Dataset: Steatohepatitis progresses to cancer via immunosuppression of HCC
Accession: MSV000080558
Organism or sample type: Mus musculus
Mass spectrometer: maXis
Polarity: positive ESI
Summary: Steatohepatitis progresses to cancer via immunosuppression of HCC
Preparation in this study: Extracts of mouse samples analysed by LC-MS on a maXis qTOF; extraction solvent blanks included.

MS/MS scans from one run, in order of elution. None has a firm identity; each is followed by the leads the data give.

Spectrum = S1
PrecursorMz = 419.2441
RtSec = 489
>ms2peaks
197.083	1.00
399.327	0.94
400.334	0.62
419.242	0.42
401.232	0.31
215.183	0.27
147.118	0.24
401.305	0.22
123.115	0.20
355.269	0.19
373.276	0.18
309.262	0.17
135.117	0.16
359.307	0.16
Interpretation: Ion formula probably C24H35O6+. A better scan would help confirm this. Much of the strong signal is not assigned to this ion.

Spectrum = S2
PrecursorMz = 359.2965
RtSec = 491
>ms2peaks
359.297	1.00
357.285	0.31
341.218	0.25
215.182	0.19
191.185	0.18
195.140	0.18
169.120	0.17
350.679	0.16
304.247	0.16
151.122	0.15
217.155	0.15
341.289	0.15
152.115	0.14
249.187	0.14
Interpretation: Ion formula C24H39O2+; adduct and structure open. A better scan would help confirm this. Much of the strong signal is not assigned to this ion.

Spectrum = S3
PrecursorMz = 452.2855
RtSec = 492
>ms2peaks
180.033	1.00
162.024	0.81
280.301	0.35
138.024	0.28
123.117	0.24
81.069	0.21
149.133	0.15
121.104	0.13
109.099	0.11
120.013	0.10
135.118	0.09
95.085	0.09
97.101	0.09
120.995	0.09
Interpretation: Tentatively CC(=O)NC(CS(=O)CC=C(C)CCC=C(C)CCC=C(C)CCC=C(C)C)C(=O)O (C25H41NO4S, [M+H]+). (p = 0.53).
Possible structures for C25H41NO4S [M+H]+ (probability): CC(=O)NC(CS(=O)CC=C(C)CCC=C(C)CCC=C(C)CCC=C(C)C)C(=O)O (0.53); none of these (0.47)
Annotated peaks: m/z 81.069 C6H9+; m/z 95.085 C7H11+; m/z 97.101 C7H13+; m/z 120.013 C3H6NO2S+; m/z 120.995 C3H5O3S+; m/z 123.117 C9H15+; m/z 135.118 C10H15+; m/z 138.024 C3H8NO3S+; m/z 149.133 C11H17+; m/z 162.024 C5H8NO3S+; m/z 180.033 C5H10NO4S+; m/z 280.301 C19H38N+

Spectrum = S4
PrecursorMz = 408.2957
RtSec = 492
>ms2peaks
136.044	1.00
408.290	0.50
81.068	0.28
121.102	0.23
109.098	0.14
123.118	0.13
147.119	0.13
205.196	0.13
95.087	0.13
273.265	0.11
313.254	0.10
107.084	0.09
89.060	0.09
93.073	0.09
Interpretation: C24H42NO2S+; most likely C24H41NO2S as [M+H]+. No structure assigned. Class: Prenol lipids. A better scan would help confirm this. (p = 0.90).
Possible structures for C24H41NO2S [M+H]+ (probability): COC(=O)C(N)CSCC=C(C)CCC=C(C)CCC=C(C)CCC=C(C)C (0.26); COC(=O)C(CS)NCC=C(C)CCC=C(C)CCC=C(C)CCC=C(C)C (0.04); COC(=O)C(N)CSC(C=C(C)CCC=C(C)C)CC=C(C)CCC=C(C)C (0.03); none of these (0.67)
Annotated peaks: m/z 95.087 C7H11+; m/z 107.084 C8H11+; m/z 121.102 C9H13+; m/z 123.118 C9H15+; m/z 136.044 C4H10NO2S+; m/z 205.196 C15H25+; m/z 408.290 precursor

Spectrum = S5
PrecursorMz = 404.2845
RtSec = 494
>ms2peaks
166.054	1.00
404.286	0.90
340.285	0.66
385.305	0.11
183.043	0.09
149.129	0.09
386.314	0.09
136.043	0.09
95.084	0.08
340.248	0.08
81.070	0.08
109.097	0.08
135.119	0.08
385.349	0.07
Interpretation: Ion formula probably C21H42NO4S+. (p = 0.58).
Possible structures for C21H41NO4S [M+H]+ (probability): 2-(hexadecanoylamino)-3-methylsulfinylbutanoic acid, CCCCCCCCCCCCCCCC(=O)NC(C(=O)O)C(C)S(C)=O (0.31); none of these (0.69)
Annotated peaks: m/z 81.070 C6H9+; m/z 95.084 C7H11+; m/z 135.119 C10H15+; m/z 136.043 C4H10NO2S+; m/z 166.054 C5H12NO3S+; m/z 340.248 C19H34NO4+; m/z 340.285 C20H38NO3+; m/z 404.286 precursor

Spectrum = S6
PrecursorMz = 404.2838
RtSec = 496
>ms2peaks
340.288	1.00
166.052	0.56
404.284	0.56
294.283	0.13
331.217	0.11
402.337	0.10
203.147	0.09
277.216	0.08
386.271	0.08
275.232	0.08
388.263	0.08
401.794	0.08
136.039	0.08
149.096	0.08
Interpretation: C21H42NO4S+; most likely C21H41NO4S as [M+H]+. No structure assigned. Class: Carboxylic acids and derivatives. A better scan would help confirm this. (p = 0.82).
Possible structures for C21H41NO4S [M+H]+ (probability): 2-(hexadecanoylamino)-4-methylsulfinylbutanoic acid, CCCCCCCCCCCCCCCC(=O)NC(CCS(C)=O)C(=O)O (in silico) (0.12); none of these (0.88)
Annotated peaks: m/z 136.039 C7H6NO2+; m/z 149.096 C10H13O+; m/z 203.147 C11H23OS+; m/z 277.216 C18H29O2+; m/z 294.283 C19H36NO+; m/z 340.288 C20H38NO3+; m/z 386.271 C21H40NO3S+; m/z 404.284 precursor

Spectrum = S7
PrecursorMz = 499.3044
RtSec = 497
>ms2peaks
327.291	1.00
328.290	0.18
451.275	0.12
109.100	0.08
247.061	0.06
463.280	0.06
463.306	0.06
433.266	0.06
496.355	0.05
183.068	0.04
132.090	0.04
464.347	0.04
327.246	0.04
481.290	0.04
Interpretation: Probably LPG 17:0, C23H47O9P, as [M+H]+. (p = 0.75).
Annotated peaks: m/z 109.100 C8H13+; m/z 183.068 C9H11O4+; m/z 327.291 C20H39O3+; m/z 463.280 C23H44O7P+

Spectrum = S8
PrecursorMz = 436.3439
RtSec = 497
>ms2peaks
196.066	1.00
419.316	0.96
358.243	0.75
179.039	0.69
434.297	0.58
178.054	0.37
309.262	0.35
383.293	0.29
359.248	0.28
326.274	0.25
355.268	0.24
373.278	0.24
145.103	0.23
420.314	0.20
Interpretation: Ion formula probably C26H46NO4+. A better scan would help confirm this. Much of the strong signal is not assigned to this ion.

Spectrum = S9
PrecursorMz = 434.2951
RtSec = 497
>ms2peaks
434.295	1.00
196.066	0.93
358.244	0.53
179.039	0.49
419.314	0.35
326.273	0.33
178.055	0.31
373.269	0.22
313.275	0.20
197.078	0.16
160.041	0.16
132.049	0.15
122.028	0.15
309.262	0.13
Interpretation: [M+H]+ of C22H43NO5S; a weak lead is CCCCCCCCCCCCCCCC(=O)NC(CSCC(O)CO)C(=O)O or something close to it. Class: Carboxylic acids and derivatives. (p = 0.55).
Possible structures for C22H43NO5S [M+H]+ (probability): CCCCCCCCCCCCCCCC(=O)NC(CSCC(O)CO)C(=O)O (0.55); CCCCCCCCCCCCCCCC(=O)NC(CSC(CO)CO)C(=O)O (0.04); none of these (0.41)
Annotated peaks: m/z 122.028 C3H8NO2S+; m/z 132.049 C5H10NOS+; m/z 178.055 C6H12NO3S+; m/z 179.039 C6H11O4S+; m/z 196.066 C6H14NO4S+; m/z 309.262 C20H37S+; m/z 313.275 C19H37O3+; m/z 326.273 C19H36NO3+; m/z 358.244 C19H36NO3S+; m/z 434.295 precursor

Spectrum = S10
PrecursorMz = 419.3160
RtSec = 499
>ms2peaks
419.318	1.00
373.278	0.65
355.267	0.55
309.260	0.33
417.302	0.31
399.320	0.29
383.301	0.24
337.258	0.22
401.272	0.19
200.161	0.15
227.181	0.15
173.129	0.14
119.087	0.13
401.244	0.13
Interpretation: Ion formula probably C26H43O4+. (p = 0.59).
Annotated peaks: m/z 119.087 C9H11+; m/z 227.181 C17H23+; m/z 309.260 C23H33+; m/z 337.258 C24H33O+; m/z 355.267 C24H35O2+; m/z 373.278 C24H37O3+; m/z 419.318 precursor

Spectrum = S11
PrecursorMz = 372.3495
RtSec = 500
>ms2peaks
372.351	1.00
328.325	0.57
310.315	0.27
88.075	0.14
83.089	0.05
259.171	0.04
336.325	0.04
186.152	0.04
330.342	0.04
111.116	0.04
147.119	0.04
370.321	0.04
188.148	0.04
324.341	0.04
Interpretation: Ion formula probably C22H46NO3+. (p = 0.67).
Annotated peaks: m/z 88.075 C4H10NO+; m/z 111.116 C8H15+; m/z 147.119 C11H15+; m/z 310.315 C20H40NO+; m/z 328.325 C20H42NO2+; m/z 336.325 C22H42NO+; m/z 372.351 precursor

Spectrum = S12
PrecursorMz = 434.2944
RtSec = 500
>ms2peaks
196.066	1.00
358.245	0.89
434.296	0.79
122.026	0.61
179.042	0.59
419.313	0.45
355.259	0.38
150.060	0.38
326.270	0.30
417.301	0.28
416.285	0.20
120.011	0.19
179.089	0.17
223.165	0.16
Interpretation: Ion formula probably C22H44NO5S+. Class: Carboxylic acids and derivatives. (p = 0.82).
Possible structures for C22H43NO5S [M+H]+ (probability): CCCCCCCCCCCCCCCC(=O)NC(CSCC(O)CO)C(=O)O (0.38); 4-ethylsulfonyl-2-(hexadecanoylamino)butanoic acid, CCCCCCCCCCCCCCCC(=O)NC(CCS(=O)(=O)CC)C(=O)O (0.08); CCCCCCCCCCCCCCCC(=O)NC(CSC(C)C(O)O)C(=O)O (0.08); CCCCCCCCCCCCCCCC(=O)NC(CSC(CO)CO)C(=O)O (0.03); none of these (0.43)
Annotated peaks: m/z 120.011 C3H6NO2S+; m/z 122.026 C3H8NO2S+; m/z 150.060 C5H12NO2S+; m/z 179.089 C11H15S+; m/z 196.066 C6H14NO4S+; m/z 326.270 C19H36NO3+; m/z 358.245 C19H36NO3S+; m/z 416.285 C22H42NO4S+; m/z 434.296 precursor

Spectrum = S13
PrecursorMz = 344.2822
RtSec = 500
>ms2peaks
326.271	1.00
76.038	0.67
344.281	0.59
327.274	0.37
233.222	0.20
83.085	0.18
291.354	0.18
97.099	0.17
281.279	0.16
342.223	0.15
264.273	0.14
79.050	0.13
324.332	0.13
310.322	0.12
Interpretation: Ion formula probably C19H38NO4+. Much of the strong signal is not assigned to this ion.

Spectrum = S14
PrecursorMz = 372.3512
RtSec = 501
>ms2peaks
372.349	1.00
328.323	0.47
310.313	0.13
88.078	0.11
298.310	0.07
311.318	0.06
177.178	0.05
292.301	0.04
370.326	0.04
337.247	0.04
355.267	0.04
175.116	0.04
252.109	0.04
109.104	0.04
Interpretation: Ion formula C22H46NO3+; adduct and structure open. A better scan would help confirm this. (p = 0.92).
Annotated peaks: m/z 88.078 C4H10NO+; m/z 292.301 C20H38N+; m/z 298.310 C19H40NO+; m/z 310.313 C20H40NO+; m/z 328.323 C20H42NO2+; m/z 372.349 precursor

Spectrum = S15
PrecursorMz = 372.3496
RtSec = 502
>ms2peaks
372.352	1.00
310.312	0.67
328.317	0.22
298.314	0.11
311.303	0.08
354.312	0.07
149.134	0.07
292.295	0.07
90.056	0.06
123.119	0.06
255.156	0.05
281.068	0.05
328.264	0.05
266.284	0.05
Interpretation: Ion formula probably C22H46NO3+. (p = 0.64).
Annotated peaks: m/z 90.056 C3H8NO2+; m/z 123.119 C9H15+; m/z 149.134 C11H17+; m/z 266.284 C18H36N+; m/z 298.314 C19H40NO+; m/z 310.312 C20H40NO+; m/z 372.352 precursor

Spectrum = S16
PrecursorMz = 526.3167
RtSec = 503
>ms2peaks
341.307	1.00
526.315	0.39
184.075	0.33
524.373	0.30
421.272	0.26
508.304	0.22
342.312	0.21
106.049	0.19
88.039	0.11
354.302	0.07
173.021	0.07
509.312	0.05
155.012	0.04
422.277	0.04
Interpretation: Probably LPS 18:0, C24H48NO9P, as [M+H]+. (p = 0.77).
Annotated peaks: m/z 88.039 C3H6NO2+; m/z 106.049 C3H8NO3+; m/z 173.021 C3H10O6P+; m/z 341.307 C21H41O3+; m/z 354.302 C21H40NO3+; m/z 421.272 C21H42O6P+; m/z 508.304 C24H47NO8P+; m/z 526.315 precursor

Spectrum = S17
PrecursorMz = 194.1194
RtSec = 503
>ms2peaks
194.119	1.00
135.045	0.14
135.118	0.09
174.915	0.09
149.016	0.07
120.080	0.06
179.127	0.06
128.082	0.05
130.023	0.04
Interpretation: Ion formula probably C11H16NO2+. (p = 0.51).
Possible structures for C11H15NO2 [M+H]+ (probability): 1,3-Benzodioxolylbutanamine, CCC(N)Cc1ccc2c(c1)OCO2 (0.12); none of these (0.88)
Annotated peaks: m/z 120.080 C8H10N+; m/z 135.045 C8H7O2+; m/z 135.118 C10H15+; m/z 194.119 precursor

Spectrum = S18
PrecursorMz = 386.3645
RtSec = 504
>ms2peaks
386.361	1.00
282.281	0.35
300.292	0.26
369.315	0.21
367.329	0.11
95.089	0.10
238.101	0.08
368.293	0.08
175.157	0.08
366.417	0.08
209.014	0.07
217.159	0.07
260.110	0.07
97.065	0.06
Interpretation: Ion formula probably C23H48NO3+.

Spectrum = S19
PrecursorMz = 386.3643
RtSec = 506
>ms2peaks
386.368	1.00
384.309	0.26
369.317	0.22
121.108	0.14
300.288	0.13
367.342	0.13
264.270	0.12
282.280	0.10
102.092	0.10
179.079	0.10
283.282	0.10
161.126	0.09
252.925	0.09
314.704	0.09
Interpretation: Ion formula probably C23H48NO3+. A better scan would help confirm this.

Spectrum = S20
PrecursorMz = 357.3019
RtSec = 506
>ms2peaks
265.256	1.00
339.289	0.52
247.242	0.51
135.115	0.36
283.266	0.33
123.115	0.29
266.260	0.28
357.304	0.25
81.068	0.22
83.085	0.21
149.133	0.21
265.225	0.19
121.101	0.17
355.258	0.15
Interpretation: C21H41O4+; most likely C21H40O4 as [M+H]+. No structure assigned. (p = 0.75).
Annotated peaks: m/z 81.068 C6H9+; m/z 83.085 C6H11+; m/z 121.101 C9H13+; m/z 149.133 C11H17+; m/z 247.242 C18H31+; m/z 265.256 C18H33O+; m/z 283.266 C18H35O2+; m/z 339.289 C21H39O3+; m/z 357.304 precursor

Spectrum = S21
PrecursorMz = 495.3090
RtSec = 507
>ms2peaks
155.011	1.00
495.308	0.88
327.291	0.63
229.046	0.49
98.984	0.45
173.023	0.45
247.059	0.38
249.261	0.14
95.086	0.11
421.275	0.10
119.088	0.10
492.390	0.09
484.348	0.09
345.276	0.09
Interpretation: Probably LPG O-18:2, C24H47O8P, as [M+H]+. (p = 0.71).
Annotated peaks: m/z 95.086 C7H11+; m/z 98.984 H4O4P+; m/z 155.011 C3H8O5P+; m/z 229.046 C6H14O7P+; m/z 249.261 C18H33+; m/z 327.291 C20H39O3+; m/z 345.276 C23H37O2+; m/z 421.275 C21H42O6P+

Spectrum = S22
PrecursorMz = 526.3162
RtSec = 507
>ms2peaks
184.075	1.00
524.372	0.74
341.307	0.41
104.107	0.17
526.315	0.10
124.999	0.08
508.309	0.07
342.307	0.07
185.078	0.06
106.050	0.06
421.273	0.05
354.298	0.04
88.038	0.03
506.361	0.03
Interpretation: Probably LPS 18:0, C24H48NO9P, as [M+H]+. (p = 0.77).
Annotated peaks: m/z 104.107 C5H14NO+; m/z 106.050 C3H8NO3+; m/z 124.999 C2H6O4P+; m/z 341.307 C21H41O3+; m/z 421.273 C21H42O6P+; m/z 508.309 C24H47NO8P+; m/z 526.315 precursor

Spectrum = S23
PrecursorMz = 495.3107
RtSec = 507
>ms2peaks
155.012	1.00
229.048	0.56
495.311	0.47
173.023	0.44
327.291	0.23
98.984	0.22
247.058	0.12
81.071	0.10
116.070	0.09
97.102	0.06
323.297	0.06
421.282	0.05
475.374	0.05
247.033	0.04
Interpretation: Probably LPG O-18:2, C24H47O8P, as [M+H]+. (p = 0.72).
Annotated peaks: m/z 81.071 C6H9+; m/z 97.102 C7H13+; m/z 98.984 H4O4P+; m/z 323.297 C21H39O2+; m/z 327.291 C20H39O3+; m/z 495.311 precursor

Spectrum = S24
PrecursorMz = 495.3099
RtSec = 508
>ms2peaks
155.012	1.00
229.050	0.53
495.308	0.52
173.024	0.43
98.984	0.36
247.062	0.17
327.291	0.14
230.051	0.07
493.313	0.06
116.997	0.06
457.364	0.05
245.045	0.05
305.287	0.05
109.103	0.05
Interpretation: Probably LPG O-18:2, C24H47O8P, as [M+H]+. (p = 0.72).
Annotated peaks: m/z 98.984 H4O4P+; m/z 109.103 C8H13+; m/z 305.287 C21H37O+; m/z 327.291 C20H39O3+; m/z 495.308 precursor

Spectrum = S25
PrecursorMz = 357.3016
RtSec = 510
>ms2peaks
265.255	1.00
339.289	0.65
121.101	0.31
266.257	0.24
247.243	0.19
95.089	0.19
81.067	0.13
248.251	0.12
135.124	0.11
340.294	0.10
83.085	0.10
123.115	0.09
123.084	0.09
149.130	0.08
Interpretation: Ion formula C21H41O4+; adduct and structure open. A better scan would help confirm this. (p = 0.97).
Annotated peaks: m/z 83.085 C6H11+; m/z 121.101 C9H13+; m/z 247.243 C18H31+; m/z 265.255 C18H33O+; m/z 339.289 C21H39O3+

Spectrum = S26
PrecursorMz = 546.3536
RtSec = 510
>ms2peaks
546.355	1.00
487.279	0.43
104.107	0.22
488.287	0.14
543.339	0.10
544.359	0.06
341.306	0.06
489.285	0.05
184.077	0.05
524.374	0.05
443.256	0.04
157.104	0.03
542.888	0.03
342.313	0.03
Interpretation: Probably LPC 18:0, C26H54NO7P, as [M+Na]+. (p = 0.80).
Annotated peaks: m/z 104.107 C5H14NO+; m/z 184.077 C12H10NO+; m/z 341.306 C21H41O3+; m/z 443.256 C21H41NaO6P+; m/z 487.279 C23H45NaO7P+; m/z 546.355 precursor

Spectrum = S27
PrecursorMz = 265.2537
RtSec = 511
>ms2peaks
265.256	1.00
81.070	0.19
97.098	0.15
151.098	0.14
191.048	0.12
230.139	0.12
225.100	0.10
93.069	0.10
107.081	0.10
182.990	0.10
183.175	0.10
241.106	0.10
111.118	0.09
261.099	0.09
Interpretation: Ion formula probably C18H33O+. Possibly formed in the source.

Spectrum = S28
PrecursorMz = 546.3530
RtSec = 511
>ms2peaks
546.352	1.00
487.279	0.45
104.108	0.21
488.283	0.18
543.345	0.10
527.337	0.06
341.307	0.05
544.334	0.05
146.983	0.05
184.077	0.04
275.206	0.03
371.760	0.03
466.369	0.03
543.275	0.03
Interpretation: Tentatively the lipid LPC 18:0 (C26H54NO7P, [M+Na]+). (p = 0.68).
Annotated peaks: m/z 104.108 C5H14NO+; m/z 184.077 C12H10NO+; m/z 341.307 C21H41O3+; m/z 466.369 C24H53NO5P+; m/z 487.279 C23H45NaO7P+; m/z 546.352 precursor

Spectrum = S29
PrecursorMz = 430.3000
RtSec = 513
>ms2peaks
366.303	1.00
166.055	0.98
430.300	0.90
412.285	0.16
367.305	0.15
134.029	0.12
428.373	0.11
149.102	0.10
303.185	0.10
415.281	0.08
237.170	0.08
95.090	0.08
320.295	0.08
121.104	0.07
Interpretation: Ion formula probably C23H44NO4S+. (p = 0.85).
Annotated peaks: m/z 134.029 C4H8NO2S+; m/z 149.102 C7H17OS+; m/z 166.055 C5H12NO3S+; m/z 237.170 C15H25S+; m/z 320.295 C21H38NO+; m/z 366.303 C22H40NO3+; m/z 412.285 C23H42NO3S+; m/z 430.300 precursor
